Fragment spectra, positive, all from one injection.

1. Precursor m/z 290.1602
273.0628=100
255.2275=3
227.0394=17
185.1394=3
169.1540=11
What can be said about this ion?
The ion is C13H24NO6+. This scan alone may not settle the call. Some main peaks are unassigned, so the spectrum may be mixed. Retention time: 2.3 min.

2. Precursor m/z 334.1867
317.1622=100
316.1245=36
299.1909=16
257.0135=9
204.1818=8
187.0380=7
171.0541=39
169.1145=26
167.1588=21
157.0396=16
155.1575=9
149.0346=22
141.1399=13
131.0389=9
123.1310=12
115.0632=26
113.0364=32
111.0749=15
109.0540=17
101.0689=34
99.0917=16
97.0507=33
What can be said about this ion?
The ion is C15H28NO7+. This scan alone may not settle the call. Retention time: 2.3 min.

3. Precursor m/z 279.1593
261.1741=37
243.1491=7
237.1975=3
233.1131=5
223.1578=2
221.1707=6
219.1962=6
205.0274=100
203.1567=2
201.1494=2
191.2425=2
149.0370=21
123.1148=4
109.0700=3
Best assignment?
The ion is C16H23O4+. This scan alone may not settle the call. Some main peaks are unassigned, so the spectrum may be mixed. Retention time: 2.4 min.

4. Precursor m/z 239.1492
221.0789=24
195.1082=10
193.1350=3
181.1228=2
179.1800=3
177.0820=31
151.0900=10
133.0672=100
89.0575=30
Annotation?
The ion is C10H23O6+. This scan alone may not settle the call. Some main peaks are unassigned, so the spectrum may be mixed. Retention time: 2.4 min.

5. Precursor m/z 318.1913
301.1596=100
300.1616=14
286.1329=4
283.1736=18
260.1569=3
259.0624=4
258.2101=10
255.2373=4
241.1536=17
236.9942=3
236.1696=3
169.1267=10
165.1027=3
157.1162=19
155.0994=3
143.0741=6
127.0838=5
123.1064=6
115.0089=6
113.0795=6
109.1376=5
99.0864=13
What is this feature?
The ion is C15H28NO6+. This scan alone may not settle the call. Some main peaks are unassigned, so the spectrum may be mixed. Retention time: 2.6 min.

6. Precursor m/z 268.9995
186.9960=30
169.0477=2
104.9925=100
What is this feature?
Likely salt cluster ion: C6H9O6Na4+. This scan alone may not settle the call. Retention time: 2.7 min.

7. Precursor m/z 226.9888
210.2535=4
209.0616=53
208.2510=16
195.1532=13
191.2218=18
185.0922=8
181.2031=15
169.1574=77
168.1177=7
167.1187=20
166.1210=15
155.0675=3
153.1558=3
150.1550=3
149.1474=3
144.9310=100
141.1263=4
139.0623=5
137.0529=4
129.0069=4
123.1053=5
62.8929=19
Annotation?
Reads as inorganic or metal-containing ion. This scan alone may not settle the call. Retention time: 2.7 min.

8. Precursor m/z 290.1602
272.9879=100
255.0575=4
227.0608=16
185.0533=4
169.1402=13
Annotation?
The ion is C13H24NO6+. This scan alone may not settle the call. Some main peaks are unassigned, so the spectrum may be mixed. Retention time: 3.0 min.

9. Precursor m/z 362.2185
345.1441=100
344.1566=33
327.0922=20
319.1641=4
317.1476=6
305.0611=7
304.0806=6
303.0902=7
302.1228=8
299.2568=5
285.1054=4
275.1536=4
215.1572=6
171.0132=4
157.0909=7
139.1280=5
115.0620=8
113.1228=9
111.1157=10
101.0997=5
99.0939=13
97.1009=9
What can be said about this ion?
Low-mass fragments fit 111.1157 C8H15+, 97.1009 C7H13+. No confident formula. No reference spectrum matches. Retention time: 3.2 min.

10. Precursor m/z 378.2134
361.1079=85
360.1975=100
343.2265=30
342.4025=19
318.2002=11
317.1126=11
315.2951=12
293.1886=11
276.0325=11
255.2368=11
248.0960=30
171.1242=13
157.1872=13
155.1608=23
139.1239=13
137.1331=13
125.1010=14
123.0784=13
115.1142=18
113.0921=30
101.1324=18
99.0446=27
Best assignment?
Low-mass fragments fit 139.1239 C8H15N2+, 137.1331 C10H17+, 101.1324 C7H17+. No confident formula. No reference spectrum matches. Retention time: 3.3 min.

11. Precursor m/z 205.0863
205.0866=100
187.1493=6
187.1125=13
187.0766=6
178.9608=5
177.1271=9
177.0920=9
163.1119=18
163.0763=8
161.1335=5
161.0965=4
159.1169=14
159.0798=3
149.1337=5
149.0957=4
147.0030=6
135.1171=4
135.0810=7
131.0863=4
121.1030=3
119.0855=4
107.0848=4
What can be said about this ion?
The ion is C12H13O3+. This scan alone may not settle the call. Retention time: 3.3 min.

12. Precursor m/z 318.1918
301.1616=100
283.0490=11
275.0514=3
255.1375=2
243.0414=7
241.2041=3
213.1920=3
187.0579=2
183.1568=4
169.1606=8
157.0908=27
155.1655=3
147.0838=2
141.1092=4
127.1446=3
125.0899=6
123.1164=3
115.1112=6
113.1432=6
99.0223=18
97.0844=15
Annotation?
The ion is C15H28NO6+. This scan alone may not settle the call. Retention time: 3.4 min.

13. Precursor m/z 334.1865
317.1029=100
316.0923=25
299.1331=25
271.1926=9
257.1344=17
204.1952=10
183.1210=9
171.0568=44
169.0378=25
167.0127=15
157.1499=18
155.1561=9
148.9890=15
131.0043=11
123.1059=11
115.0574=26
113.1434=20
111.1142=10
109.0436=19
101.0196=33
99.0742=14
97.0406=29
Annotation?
The ion is C15H28NO7+. This scan alone may not settle the call. Some main peaks are unassigned, so the spectrum may be mixed. Retention time: 3.5 min.

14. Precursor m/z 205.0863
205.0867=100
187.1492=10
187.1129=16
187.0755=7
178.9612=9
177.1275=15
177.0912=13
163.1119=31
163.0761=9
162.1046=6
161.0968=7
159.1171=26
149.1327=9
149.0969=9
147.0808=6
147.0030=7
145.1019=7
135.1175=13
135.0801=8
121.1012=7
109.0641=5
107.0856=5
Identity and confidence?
Tentative composition C12H13O3+. This scan alone may not settle the call. Retention time: 3.7 min.

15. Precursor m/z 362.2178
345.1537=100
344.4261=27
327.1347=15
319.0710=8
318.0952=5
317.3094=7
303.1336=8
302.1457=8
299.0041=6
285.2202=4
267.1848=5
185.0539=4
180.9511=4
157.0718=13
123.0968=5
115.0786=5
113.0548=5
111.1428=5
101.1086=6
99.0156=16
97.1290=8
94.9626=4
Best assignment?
The ion is C17H32NO7+. This scan alone may not settle the call. Some main peaks are unassigned, so the spectrum may be mixed. Retention time: 3.8 min.

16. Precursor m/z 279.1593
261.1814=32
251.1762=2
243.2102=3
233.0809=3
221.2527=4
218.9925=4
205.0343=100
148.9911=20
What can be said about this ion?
The ion is C16H23O4+. This scan alone may not settle the call. Some main peaks are unassigned, so the spectrum may be mixed. Retention time: 3.9 min.

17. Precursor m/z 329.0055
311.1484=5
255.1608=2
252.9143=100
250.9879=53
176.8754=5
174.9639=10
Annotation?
The ion is C10H14KN2O4S2+. This scan alone may not settle the call. Some main peaks are unassigned, so the spectrum may be mixed. Retention time: 3.9 min.

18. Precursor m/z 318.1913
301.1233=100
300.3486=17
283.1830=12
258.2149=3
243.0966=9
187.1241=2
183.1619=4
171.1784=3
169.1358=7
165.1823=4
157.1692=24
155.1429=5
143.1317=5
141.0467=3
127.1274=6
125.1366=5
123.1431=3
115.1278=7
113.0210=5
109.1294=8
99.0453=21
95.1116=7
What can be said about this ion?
The ion is C15H28NO6+. This scan alone may not settle the call. Some main peaks are unassigned, so the spectrum may be mixed. Retention time: 4.0 min.

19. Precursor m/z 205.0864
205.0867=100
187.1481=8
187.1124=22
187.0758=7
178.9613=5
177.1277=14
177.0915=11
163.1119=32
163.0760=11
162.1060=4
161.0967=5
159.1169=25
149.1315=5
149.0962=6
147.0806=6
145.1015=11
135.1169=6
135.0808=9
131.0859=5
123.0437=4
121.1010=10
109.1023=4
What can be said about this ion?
Tentative composition C12H13O3+. This scan alone may not settle the call. Retention time: 4.1 min.

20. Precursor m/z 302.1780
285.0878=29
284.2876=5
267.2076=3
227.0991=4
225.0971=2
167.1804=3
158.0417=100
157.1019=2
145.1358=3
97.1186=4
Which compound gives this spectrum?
Tentative composition C16H21FN5+. This scan alone may not settle the call. Retention time: 4.4 min.
Ranked candidates for C16H20FN5 [M+H]+: Indaziflam, Cc1ccc2c(c1)C(Nc1nc(N)nc(C(C)F)n1)C(C)C2: 0.20; other: 0.80
Peak formulas, by exact mass: 158.0417: C10H5FN+; 227.0991: C14H12FN2+

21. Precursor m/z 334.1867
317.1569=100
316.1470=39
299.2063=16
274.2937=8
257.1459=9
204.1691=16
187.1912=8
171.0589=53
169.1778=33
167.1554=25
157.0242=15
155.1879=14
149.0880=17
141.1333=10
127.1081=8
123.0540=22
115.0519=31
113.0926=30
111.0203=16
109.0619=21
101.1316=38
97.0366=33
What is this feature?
Low-mass fragments fit 167.1554 C10H19N2+, 101.1316 C7H17+. No confident formula. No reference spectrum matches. Retention time: 4.5 min.

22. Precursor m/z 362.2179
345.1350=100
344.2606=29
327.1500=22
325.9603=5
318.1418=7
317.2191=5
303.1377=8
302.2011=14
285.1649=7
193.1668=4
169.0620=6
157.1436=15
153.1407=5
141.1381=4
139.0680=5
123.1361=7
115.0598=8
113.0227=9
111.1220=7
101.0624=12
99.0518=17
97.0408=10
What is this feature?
The ion is C17H32NO7+. This scan alone may not settle the call. Some main peaks are unassigned, so the spectrum may be mixed. Retention time: 4.6 min.

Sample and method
Instrument: LTQ Velos ETD
This injection: method: lipidomics LC-MS/MS positive mode; run type: blank
Data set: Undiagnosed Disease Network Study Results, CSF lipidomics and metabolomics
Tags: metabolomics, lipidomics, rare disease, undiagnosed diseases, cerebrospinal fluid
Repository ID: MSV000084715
